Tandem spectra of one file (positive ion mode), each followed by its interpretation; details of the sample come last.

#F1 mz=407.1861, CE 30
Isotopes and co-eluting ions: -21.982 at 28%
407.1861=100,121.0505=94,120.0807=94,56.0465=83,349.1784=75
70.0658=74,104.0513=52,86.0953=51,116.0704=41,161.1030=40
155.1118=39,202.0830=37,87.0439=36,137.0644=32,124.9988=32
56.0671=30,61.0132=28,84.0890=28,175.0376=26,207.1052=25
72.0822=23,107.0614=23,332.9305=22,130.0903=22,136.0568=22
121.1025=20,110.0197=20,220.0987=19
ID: By mass alone: 121.1025 C9H13+, 116.0704 C5H10NO2+, 87.0439 C4H7O2+, 86.0953 C5H12N+, 72.0822 C4H10N+, 70.0658 C4H8N+. tR 4.4 min.

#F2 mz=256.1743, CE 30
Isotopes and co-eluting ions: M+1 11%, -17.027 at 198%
45.0339=100 C2H5O+,89.0596=19 C4H9O2+,46.0354=4,159.0859=3,130.0618=3
190.0595=3,115.9664=2,89.1176=2,62.0566=2,68.9810=2
ID: C10H26NO6+; most likely C10H22O6 as [M+NH4]+. No structure assigned. Another ion of the same compound would help confirm this. tR 4.0 min.

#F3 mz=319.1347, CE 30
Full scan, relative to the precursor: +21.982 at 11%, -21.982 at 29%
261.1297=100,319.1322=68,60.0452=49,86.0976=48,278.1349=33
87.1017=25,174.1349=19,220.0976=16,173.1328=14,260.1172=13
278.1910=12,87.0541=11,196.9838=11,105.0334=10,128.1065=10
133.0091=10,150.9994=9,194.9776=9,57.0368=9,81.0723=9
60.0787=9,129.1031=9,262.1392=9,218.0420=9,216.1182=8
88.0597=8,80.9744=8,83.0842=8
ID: By mass alone: 87.0541 C3H7N2O+, 86.0976 C5H12N+, 83.0842 C6H11+, 60.0452 C2H6NO+. tR 4.2 min.

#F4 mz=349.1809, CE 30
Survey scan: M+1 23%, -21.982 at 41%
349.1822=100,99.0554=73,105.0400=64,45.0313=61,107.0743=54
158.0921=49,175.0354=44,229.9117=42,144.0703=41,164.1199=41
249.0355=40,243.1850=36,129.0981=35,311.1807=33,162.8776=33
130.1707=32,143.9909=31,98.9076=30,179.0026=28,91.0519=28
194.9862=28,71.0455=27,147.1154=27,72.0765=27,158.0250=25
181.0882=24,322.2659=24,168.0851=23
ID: Composition C14H30NaO8+; not identified further. Another ion of the same compound would help confirm this. Some main peaks are unassigned, so the spectrum may be mixed. tR 4.3 min.

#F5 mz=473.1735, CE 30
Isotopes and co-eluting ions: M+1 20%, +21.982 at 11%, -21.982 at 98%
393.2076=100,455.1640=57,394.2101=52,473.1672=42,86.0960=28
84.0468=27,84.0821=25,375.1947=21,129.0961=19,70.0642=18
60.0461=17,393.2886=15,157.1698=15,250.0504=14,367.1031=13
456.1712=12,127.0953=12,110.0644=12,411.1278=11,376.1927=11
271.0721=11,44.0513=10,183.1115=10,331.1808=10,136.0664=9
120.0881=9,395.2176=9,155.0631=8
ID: Neutral losses: H2O to 455.1640, HPO3 to 393.2076. By mass alone: 157.1698 C9H21N2+, 86.0960 C5H12N+, 84.0821 C5H10N+, 70.0642 C4H8N+, 60.0461 C2H6NO+. tR 4.1 min.

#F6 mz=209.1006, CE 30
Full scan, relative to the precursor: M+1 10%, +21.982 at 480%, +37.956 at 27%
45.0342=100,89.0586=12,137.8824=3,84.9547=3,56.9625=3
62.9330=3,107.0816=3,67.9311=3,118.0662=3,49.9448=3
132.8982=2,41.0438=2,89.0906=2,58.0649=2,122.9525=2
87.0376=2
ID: Ranked ion formulas (unconfirmed): C8H17O6+ (32% of fragment height). By mass alone: 89.0586 C4H9O2+, 45.0342 C2H5O+. tR 3.8 min.

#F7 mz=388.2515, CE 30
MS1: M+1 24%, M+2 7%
45.0330=100 C2H5O+,89.0596=82 C4H9O2+,175.9773=28,149.0210=20,133.0839=17
305.1578=10,187.9758=6,171.0592=6,347.1696=6,116.0691=6
203.9746=5,97.0263=5,217.0142=5,287.1428=4,231.0865=4
159.9985=4,247.9121=4,138.0643=3,87.0445=3,130.0484=3
178.9552=3,173.9868=3,203.9174=3,43.0523=3,216.0551=3
193.9899=3,159.0735=3,91.0653=3
ID: [M+NH4]+ of C16H34O9; best candidate, uncertain: Octaethylene glycol, OCCOCCOCCOCCOCCOCCOCCOCCO. tR 4.3 min.
Ranked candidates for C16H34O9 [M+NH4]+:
Octaethylene glycol, OCCOCCOCCOCCOCCOCCOCCOCCO (0.53)
something else (0.47)

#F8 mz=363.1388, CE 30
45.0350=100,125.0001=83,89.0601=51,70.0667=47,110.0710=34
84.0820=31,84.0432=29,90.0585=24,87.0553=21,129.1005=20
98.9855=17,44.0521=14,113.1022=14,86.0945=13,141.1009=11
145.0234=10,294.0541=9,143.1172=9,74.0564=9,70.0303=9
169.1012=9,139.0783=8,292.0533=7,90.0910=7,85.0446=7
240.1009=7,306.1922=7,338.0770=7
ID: By mass alone: 90.0910 C4H12NO+, 89.0601 C4H9O2+, 87.0553 C3H7N2O+, 84.0820 C5H10N+, 70.0667 C4H8N+, 70.0303 C3H4NO+, 45.0350 C2H5O+. tR 3.8 min.

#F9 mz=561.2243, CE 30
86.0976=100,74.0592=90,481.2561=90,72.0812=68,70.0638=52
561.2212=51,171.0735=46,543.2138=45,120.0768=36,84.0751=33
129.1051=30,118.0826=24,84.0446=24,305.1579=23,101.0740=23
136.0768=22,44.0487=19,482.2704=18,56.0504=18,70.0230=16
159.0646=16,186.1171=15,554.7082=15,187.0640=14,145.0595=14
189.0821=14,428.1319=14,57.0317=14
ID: Neutral losses: H2O to 543.2138. By mass alone: 145.0595 C5H9N2O3+, 86.0976 C5H12N+, 74.0592 C3H8NO+, 72.0812 C4H10N+, 70.0638 C4H8N+, 56.0504 C3H6N+, 44.0487 C2H6N+. tR 4.2 min.

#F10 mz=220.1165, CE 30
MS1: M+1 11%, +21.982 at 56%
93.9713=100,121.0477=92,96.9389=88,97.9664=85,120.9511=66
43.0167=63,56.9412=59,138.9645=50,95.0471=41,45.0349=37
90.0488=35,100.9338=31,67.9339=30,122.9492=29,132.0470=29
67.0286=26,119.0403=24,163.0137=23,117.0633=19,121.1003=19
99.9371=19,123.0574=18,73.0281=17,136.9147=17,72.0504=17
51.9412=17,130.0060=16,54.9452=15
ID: By mass alone: 73.0281 C3H5O2+, 67.0286 C3H3N2+, 43.0167 C2H3O+. tR 3.8 min.

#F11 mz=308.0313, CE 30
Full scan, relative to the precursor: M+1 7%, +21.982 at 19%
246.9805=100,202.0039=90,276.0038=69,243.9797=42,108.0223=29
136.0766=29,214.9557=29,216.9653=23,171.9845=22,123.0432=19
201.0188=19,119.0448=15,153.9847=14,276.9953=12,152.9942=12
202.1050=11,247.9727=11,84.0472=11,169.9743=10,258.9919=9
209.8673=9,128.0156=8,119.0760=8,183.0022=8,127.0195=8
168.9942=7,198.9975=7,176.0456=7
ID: No annotation. tR 3.6 min.

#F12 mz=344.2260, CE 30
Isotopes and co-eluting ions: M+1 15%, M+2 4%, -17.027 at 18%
45.0342=100 C2H5O+,89.0591=74 C4H9O2+ (*CCOCCO),261.1278=21,303.1377=13,90.0601=12
133.0826=9,111.0385=6,243.1208=5,80.0445=5,155.1149=5
88.0744=5,186.1795=4,87.0578=4,229.0918=4 C7H17O8+,136.0582=4
85.0258=4,156.1056=4,83.0170=4,298.1693=3,255.0790=3
194.8806=3,185.1066=3,84.0764=3,110.0184=3,118.9419=3
261.2167=3,225.1291=3,303.2019=3
ID: Likely heptaethylene glycol, OCCOCCOCCOCCOCCOCCOCCO (C14H30O8, [M+NH4]+). Class: Organooxygen compounds. A better scan would help confirm this. tR 4.3 min.
Ranked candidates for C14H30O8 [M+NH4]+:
heptaethylene glycol, OCCOCCOCCOCCOCCOCCOCCO (0.81)
something else (0.19)

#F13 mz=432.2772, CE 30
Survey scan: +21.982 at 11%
45.0336=100 C2H5O+,89.0604=99 C4H9O2+,86.0970=35,391.2004=23,87.0455=18 C4H7O2+
85.0254=13,133.0833=13,240.1249=12,44.0483=12,263.1059=8
60.0448=8,129.1022=7,331.1779=7,57.0663=7,187.0809=7
240.0858=7,349.1747=7,148.0602=7,225.0233=7,72.0822=6
176.1116=6,89.1193=6,120.0835=6,132.0365=6,156.0722=6
146.0927=6,130.0522=5,217.1029=5
ID: Best ion formula, uncertain: C18H42NO10+. This spectrum alone may not be enough to confirm it. tR 4.4 min.

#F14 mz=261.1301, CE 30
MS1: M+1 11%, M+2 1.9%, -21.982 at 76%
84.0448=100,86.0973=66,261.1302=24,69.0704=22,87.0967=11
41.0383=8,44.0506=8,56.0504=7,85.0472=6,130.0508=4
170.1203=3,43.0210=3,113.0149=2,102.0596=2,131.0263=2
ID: By mass alone: 86.0973 C5H12N+, 84.0448 C4H6NO+, 69.0704 C5H9+, 56.0504 C3H6N+, 44.0506 C2H6N+, 41.0383 C3H5+. tR 4.0 min.

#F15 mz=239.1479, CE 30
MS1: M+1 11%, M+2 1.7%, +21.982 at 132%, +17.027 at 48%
45.0342=100 C2H5O+,99.0424=9,89.0610=8 C4H9O2+,73.0285=4,138.9858=4
46.0365=3,80.9559=3,110.9869=2,142.0747=2
ID: [M+H]+ of C10H22O6; a weak lead is pentaethylene glycol, OCCOCCOCCOCCOCCO or something close to it. This spectrum alone may not be enough to confirm it. tR 4.0 min.
Ranked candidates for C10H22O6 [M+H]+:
pentaethylene glycol, OCCOCCOCCOCCOCCO (0.46)
something else (0.54)

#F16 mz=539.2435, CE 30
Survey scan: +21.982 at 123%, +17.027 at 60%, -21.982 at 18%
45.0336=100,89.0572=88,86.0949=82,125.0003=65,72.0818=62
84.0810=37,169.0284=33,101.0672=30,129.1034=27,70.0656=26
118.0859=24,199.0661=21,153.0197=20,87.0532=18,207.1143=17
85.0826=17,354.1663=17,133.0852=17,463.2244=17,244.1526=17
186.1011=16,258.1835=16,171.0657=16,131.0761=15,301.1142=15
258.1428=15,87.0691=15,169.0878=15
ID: By mass alone: 118.0859 C5H12NO2+, 84.0810 C5H10N+, 72.0818 C4H10N+, 70.0656 C4H8N+, 45.0336 C2H5O+. tR 4.2 min.

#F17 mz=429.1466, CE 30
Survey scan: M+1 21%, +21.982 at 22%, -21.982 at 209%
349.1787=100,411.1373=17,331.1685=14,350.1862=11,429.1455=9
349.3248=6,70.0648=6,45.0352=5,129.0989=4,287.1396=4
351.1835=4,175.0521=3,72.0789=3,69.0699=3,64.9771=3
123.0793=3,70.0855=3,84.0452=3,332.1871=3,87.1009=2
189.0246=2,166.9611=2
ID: Composition C14H31NaO11P+; not identified further. Another ion of the same compound would help confirm this. Some main peaks are unassigned, so the spectrum may be mixed. tR 3.9 min.

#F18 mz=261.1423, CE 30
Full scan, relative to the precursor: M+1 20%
84.0438=100 C4H6NO+,86.0958=75 C5H12N+,70.0654=22 C4H8N+,85.0487=19,86.0622=18
43.0536=17 C3H7+,56.0526=15,41.0377=12 C3H5+,121.0464=11,114.0503=9
98.9741=9,102.0537=9 C4H8NO2+,121.0651=8 C8H9O+,84.1062=8,69.0695=7 C5H9+
43.0166=7 C2H3O+,135.9655=7,58.0640=7 C3H8N+,55.0567=6,87.1060=6
44.0498=5 C2H6N+,81.0637=5,201.1130=5 C10H17O4+,113.0059=5,156.0630=5
143.0333=5 C6H7O4+,45.0316=5,84.9618=5
ID: C11H21N2O5+; most likely C11H20N2O5 as [M+H]+. No structure assigned. Class: Carboxylic acids and derivatives. tR 4.1 min.

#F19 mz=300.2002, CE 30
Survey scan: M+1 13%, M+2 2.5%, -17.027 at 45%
45.0342=100 C2H5O+,89.0596=35 C4H9O2+ (*CCOCCO),46.0379=3
ID: Likely Hexaethylene glycol, OCCOCCOCCOCCOCCOCCO (C12H26O7, [M+NH4]+). tR 4.1 min.
Ranked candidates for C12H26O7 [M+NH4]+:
Hexaethylene glycol, OCCOCCOCCOCCOCCOCCO (0.90)
something else (0.10)

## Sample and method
Acquired on: Agilent 6530 QTOF
Method: metabolomics, positive mode, reversed phase C18, Agilent 6530 QTOF
Run type: pooled QC
Sample metadata: material: Blood (serum); chromatography: Reversed phase; Agilent ZORBAX Eclipse Plus C18 (50 x 2.1mm,1.8um)
Study: A multi-omic census reveals obesity-associated microRNA miR-let-7 as novel instigator of adipose mitochondrial dysfunction and of intergenerational metabolic decline.
Accession: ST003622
